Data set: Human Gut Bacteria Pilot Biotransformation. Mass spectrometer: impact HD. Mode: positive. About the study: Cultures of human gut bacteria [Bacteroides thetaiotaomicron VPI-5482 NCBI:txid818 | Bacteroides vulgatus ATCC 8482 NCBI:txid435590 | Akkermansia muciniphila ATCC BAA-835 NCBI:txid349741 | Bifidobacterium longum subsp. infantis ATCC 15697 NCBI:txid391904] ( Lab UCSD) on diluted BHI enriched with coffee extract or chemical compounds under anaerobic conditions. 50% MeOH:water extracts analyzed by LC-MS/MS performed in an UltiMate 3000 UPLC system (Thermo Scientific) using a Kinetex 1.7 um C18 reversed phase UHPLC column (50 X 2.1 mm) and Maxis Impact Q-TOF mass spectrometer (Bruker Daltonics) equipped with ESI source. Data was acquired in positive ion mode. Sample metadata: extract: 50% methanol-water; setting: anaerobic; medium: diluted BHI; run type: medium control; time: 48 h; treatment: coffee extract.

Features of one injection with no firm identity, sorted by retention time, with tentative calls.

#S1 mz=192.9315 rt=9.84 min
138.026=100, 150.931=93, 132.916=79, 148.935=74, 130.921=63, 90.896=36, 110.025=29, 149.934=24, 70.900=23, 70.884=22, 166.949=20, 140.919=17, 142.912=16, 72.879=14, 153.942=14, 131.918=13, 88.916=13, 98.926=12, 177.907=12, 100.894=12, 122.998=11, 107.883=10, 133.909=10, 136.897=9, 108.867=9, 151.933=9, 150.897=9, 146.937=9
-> Likely inorganic or metal-containing ion.

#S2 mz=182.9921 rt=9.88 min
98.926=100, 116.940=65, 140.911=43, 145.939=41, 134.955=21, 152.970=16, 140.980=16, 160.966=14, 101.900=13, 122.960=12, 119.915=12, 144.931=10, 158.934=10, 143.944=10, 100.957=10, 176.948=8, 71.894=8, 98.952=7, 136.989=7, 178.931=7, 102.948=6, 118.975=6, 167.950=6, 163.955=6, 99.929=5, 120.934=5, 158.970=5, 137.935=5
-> Likely inorganic or metal-containing ion.

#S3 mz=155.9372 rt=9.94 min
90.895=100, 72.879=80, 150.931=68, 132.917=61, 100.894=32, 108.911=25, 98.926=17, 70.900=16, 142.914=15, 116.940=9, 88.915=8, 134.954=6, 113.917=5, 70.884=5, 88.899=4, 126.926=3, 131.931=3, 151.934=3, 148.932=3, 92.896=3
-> Likely inorganic or metal-containing ion.

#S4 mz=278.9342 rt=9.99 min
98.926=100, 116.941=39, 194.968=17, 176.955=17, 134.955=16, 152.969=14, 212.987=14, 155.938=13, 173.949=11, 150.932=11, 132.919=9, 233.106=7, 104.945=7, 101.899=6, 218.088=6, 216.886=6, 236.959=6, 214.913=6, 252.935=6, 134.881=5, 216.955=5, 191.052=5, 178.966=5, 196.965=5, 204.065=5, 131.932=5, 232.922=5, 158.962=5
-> Likely inorganic or metal-containing ion.
